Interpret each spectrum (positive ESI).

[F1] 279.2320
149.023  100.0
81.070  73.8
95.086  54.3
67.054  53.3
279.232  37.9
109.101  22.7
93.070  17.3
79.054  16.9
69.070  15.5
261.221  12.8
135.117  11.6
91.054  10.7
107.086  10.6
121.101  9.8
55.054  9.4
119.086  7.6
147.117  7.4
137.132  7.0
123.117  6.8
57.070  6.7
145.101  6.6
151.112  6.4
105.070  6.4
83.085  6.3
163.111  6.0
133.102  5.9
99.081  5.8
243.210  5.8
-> Ion formula C18H31O2+; adduct and structure open. Possibly formed in the source. It comes off at 6.4 min.
Assigned peaks: m/z 279.232 C18H31O2+ (precursor) | m/z 261.221 C18H29O+ (loss of H2O) | m/z 243.210 C18H27+ (loss of 2 H2O) | m/z 163.111 C11H15O+ (loss of C7H16O) | m/z 151.112 C10H15O+ (loss of C8H16O) | m/z 147.117 C11H15+ (loss of C7H16O2) | m/z 145.101 C11H13+ (loss of C7H18O2) | m/z 137.132 C10H17+ (loss of C8H14O2) | m/z 135.117 C10H15+ (loss of C8H16O2) | m/z 133.102 C10H13+ (loss of C8H18O2) | m/z 123.117 C9H15+ (loss of C9H16O2) | m/z 121.101 C9H13+ (loss of C9H18O2) | m/z 119.086 C9H11+ (loss of C9H20O2) | m/z 109.101 C8H13+ (loss of C10H18O2) | m/z 107.086 C8H11+ (loss of C10H20O2) | m/z 105.070 C8H9+ (loss of C10H22O2) | m/z 99.081 C6H11O+ (loss of C12H20O) | m/z 95.086 C7H11+ (loss of C11H20O2) | m/z 93.070 C7H9+ (loss of C11H22O2) | m/z 91.054 C7H7+ (loss of C11H24O2) | m/z 83.085 C6H11+ (loss of C12H20O2) | m/z 81.070 C6H9+ (loss of C12H22O2) | m/z 79.054 C6H7+ | m/z 69.070 C5H9+ | m/z 67.054 C5H7+ | m/z 57.070 C4H9+ | m/z 55.054 C4H7+

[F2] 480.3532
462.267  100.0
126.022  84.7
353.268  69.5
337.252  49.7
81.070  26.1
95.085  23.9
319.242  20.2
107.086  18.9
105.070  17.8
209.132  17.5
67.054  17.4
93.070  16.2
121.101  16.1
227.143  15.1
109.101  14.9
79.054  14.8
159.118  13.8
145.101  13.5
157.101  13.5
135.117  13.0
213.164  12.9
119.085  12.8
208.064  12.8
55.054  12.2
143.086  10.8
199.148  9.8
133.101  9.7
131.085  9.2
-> Low-mass fragments fit 157.101 C12H13+, 145.101 C11H13+, 143.086 C11H11+, 135.117 C10H15+, 133.101 C10H13+, 131.085 C10H11+, 121.101 C9H13+, 119.085 C9H11+, 109.101 C8H13+, 107.086 C8H11+, 105.070 C8H9+, 95.085 C7H11+, 93.070 C7H9+, 81.070 C6H9+, 79.054 C6H7+, 67.054 C5H7+, 55.054 C4H7+. It comes off at 6.4 min.

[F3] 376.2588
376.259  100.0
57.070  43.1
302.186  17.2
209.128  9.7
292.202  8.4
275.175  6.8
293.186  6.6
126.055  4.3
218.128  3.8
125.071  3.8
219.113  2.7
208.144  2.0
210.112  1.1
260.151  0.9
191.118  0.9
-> Likely CC(C)(C)C(=O)Nc1cc(NC(=O)C(C)(C)C)cc(NC(=O)C(C)(C)C)c1 (C21H33N3O3, [M+H]+). Likely class: Benzene and substituted derivatives. It comes off at 6.4 min.
Assigned peaks: m/z 376.259 C21H34N3O3+ (precursor) | m/z 302.186 C17H24N3O2+ (loss of C4H10O) | m/z 293.186 C16H25N2O3+ (loss of C5H9N) | m/z 292.202 C16H26N3O2+ (piece *Nc1cc(NC(=O)C(C)(C)C)cc(NC(=O)C(C)(C)C)c1) | m/z 275.175 C16H23N2O2+ (piece *c1cc(NC(=O)C(C)(C)C)cc(NC(=O)C(C)(C)C)c1) | m/z 219.113 C12H15N2O2+ (loss of C9H19NO) | m/z 218.128 C12H16N3O+ (loss of C9H18O2) | m/z 209.128 C11H17N2O2+ (loss of C10H17NO) | m/z 208.144 C11H18N3O+ (loss of C10H16O2) | m/z 126.055 C6H8NO2+ | m/z 125.071 C6H9N2O+ | m/z 57.070 C4H9+ (piece *C(C)(C)C)
Ranked candidates for C21H33N3O3 [M+H]+: CC(C)(C)C(=O)Nc1cc(NC(=O)C(C)(C)C)cc(NC(=O)C(C)(C)C)c1: 0.75 | none of these: 0.25

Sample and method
Organism: Mus musculus
Acquired on: Q Exactive
This injection: extract: 70% methanol; material: ileum
Data set: BAAT knockout mouse metabolome
Keywords: Mouse, bile acid, BAAT
